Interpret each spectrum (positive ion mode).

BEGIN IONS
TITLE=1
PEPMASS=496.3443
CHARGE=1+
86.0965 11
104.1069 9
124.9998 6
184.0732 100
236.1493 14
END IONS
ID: Small ions: 104.1069 C5H14NO+, 86.0965 C5H12N+. RT 289 s.

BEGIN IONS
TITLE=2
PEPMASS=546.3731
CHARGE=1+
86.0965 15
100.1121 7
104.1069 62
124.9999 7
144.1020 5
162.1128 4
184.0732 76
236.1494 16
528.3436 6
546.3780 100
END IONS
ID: Small ions: 162.1128 C7H16NO3+, 144.1020 C7H14NO2+, 104.1069 C5H14NO+, 100.1121 C6H14N+, 86.0965 C5H12N+. RT 294 s.

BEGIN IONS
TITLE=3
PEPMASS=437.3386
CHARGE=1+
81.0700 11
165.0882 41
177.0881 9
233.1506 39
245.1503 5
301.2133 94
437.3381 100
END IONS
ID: Small ions: 81.0700 C6H9+. RT 309 s.

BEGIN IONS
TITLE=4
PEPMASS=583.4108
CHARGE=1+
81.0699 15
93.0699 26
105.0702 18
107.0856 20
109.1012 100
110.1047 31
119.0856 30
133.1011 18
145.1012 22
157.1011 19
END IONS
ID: Small ions: 157.1011 C12H13+, 145.1012 C11H13+, 133.1011 C10H13+, 119.0856 C9H11+, 109.1012 C8H13+, 107.0856 C8H11+, 105.0702 C8H9+, 93.0699 C7H9+, 81.0699 C6H9+. RT 418 s.

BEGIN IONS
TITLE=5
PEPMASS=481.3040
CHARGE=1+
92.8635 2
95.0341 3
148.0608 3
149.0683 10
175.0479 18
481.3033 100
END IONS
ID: Tentative formulas, best first: C27H42N2NaO4+ (score 0.10, explains 88%). RT 444 s.

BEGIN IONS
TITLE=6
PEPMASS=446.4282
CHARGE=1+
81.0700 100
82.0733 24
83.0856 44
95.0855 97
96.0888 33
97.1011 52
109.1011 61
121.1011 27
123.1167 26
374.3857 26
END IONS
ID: Small ions: 123.1167 C9H15+, 121.1011 C9H13+, 109.1011 C8H13+, 97.1011 C7H13+, 95.0855 C7H11+, 83.0856 C6H11+, 81.0700 C6H9+. RT 456 s.

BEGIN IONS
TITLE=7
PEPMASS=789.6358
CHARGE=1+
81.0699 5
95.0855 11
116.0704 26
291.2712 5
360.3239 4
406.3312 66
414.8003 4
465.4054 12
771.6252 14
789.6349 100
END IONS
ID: Losses from the precursor: H2O to 771.6252. Small ions: 116.0704 C5H10NO2+, 95.0855 C7H11+, 81.0699 C6H9+. RT 499 s.

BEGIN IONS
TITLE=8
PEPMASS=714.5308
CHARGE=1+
93.0699 10 C7H9+
95.0854 12 C7H11+
135.1165 14 C10H15+
215.1799 16 C16H23+
233.1902 14 C16H25O+
250.2523 13 C17H32N+
262.2528 100 C18H32N+
285.2420 53 C17H33O3+
307.2255 18 C19H31O3+
516.4769 21 C34H62NO2+ (C9H10O5 lost)
END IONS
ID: Best ion formula, uncertain: C43H72NO7+. Confidence 0.80. RT 566 s.

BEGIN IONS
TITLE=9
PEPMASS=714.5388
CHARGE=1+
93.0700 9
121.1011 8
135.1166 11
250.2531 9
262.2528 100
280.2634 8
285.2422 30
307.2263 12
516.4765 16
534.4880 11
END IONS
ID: Small ions: 135.1166 C10H15+, 121.1011 C9H13+, 93.0700 C7H9+. RT 568 s.

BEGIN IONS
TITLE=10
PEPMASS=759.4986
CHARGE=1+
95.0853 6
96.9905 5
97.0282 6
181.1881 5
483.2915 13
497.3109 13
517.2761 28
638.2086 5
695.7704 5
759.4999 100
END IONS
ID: Small ions: 97.0282 C5H5O2+, 95.0853 C7H11+. RT 602 s.

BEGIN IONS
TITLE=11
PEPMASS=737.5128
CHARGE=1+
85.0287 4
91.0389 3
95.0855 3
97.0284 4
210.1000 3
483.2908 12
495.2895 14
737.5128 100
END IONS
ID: Small ions: 97.0284 C5H5O2+, 95.0855 C7H11+, 91.0389 C3H7O3+, 85.0287 C4H5O2+. RT 641 s.

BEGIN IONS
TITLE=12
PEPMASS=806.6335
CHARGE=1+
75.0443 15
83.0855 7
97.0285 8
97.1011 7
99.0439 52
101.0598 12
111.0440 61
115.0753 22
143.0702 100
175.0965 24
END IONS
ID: Small ions: 143.0702 C7H11O3+, 115.0753 C6H11O2+, 111.0440 C6H7O2+, 101.0598 C5H9O2+, 99.0439 C5H7O2+, 97.1011 C7H13+, 97.0285 C5H5O2+, 83.0855 C6H11+, 75.0443 C3H7O2+. RT 690 s.

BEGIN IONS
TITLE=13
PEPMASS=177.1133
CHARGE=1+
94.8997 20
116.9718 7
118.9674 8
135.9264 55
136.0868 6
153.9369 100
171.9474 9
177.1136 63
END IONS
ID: Best ion formula, uncertain: C9H13N4+. The call may need more than this one scan. Much of the strong signal is not assigned to this ion. RT 825 s.

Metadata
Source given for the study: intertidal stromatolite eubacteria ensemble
Acquired on: Q Exactive
Preparation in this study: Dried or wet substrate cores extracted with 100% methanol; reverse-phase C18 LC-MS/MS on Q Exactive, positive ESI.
This injection: core depth: middle; material: stromatolite substrate core; time: day 1; setting: Lower of pool; extract: methanol (100%); method: C18 reverse phase, positive ESI, Q Exactive
Title: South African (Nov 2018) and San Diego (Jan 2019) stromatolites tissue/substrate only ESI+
